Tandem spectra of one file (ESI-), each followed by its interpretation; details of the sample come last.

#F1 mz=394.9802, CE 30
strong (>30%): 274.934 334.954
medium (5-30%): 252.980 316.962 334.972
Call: Likely inorganic or metal-containing ion. A better scan would help confirm this. Retention time: 252 s.

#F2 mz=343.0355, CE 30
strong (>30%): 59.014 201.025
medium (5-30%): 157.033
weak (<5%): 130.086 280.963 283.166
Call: Low-mass fragments fit 59.014 C2H3O2-. No confident formula. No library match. Retention time: 259 s.

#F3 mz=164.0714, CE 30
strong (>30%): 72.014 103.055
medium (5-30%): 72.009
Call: Ion C9H10NO2-, likely [M-H]- of C9H11NO2; structure open. Retention time: 256 s.
Assigned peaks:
  m/z 72.009 C2H2NO2- loss of C7H8
  m/z 103.055 C8H7- loss of CH3NO2

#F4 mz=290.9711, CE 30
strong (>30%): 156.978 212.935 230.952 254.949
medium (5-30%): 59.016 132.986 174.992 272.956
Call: Likely inorganic or metal-containing ion. Retention time: 249 s.

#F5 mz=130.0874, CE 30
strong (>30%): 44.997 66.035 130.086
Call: Ion formula probably C6H12NO2-. Another ion of the same compound would help confirm this. Retention time: 259 s.
Assigned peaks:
  m/z 44.997 CHO2- loss of C5H11N
  m/z 66.035 C4H4N- loss of C2H8O2
  m/z 130.086 C6H12NO2- precursor

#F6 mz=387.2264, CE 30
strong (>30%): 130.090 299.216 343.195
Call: Ion C17H31N4O6-, likely [M-H]- of C17H32N4O6; structure open. A better scan would help confirm this. Retention time: 256 s.
Assigned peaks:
  m/z 343.195 C15H27N4O5- loss of C2H4O

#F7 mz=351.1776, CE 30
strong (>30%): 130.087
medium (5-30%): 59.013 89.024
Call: Ion formula probably C14H27N2O8-. The spectrum may be mixed. Retention time: 260 s.
Assigned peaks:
  m/z 59.013 C2H3O2-
  m/z 89.024 C3H5O3-
  m/z 130.087 C6H12NO2-

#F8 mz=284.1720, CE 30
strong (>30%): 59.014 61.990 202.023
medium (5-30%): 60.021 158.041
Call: Ion formula probably C14H23N2O4-. The selected precursor is its M+1 isotope peak. Retention time: 252 s.

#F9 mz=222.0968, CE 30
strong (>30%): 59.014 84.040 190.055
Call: The ion is C8H16NO6-. Another ion of the same compound would help confirm this. Much of the strong signal is not assigned to this ion. Retention time: 251 s.

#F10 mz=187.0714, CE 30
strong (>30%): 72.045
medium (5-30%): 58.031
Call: Ion formula probably C7H11N2O4-. A better scan would help confirm this. Retention time: 261 s.
Assigned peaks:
  m/z 58.031 C2H4NO- loss of C5H7NO3
  m/z 72.045 C3H6NO- loss of C4H5NO3

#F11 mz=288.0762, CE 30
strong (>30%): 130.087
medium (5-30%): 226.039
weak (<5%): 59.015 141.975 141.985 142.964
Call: Ranked ion formulas (unconfirmed): C8H18NO8S- (score 0.12, explains 92%). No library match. Retention time: 257 s.

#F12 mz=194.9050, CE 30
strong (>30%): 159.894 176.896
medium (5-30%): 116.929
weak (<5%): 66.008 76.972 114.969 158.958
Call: Likely inorganic or metal-containing ion. Retention time: 246 s.

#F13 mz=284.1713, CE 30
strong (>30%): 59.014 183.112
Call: Ion formula probably C14H23N2O4-. The selected precursor is its M+1 isotope peak. Retention time: 251 s.

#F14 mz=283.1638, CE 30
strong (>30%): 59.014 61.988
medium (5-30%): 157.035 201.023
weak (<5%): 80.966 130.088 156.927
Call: Ion formula probably C14H23N2O4-. A better scan would help confirm this. The spectrum may be mixed. Retention time: 259 s.
Assigned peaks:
  m/z 59.014 C2H3O2-
  m/z 130.088 C6H12NO2- loss of C8H11NO2

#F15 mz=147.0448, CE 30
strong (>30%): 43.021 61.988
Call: Ion formula probably C9H7O2-. A better scan would help confirm this. Much of the strong signal is not assigned to this ion. Retention time: 254 s.

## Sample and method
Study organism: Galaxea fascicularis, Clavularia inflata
Mass spectrometer: ABI Sciex 6600 TripleTOF
Sample metadata: treatment: control (27 °C); time: 72 h; material: whole coral holobiont; method: HILIC, negative mode; chromatography: HILIC; ACQUITY UPLC BEH Amide (100 x 2.1mm,1.7um)
Data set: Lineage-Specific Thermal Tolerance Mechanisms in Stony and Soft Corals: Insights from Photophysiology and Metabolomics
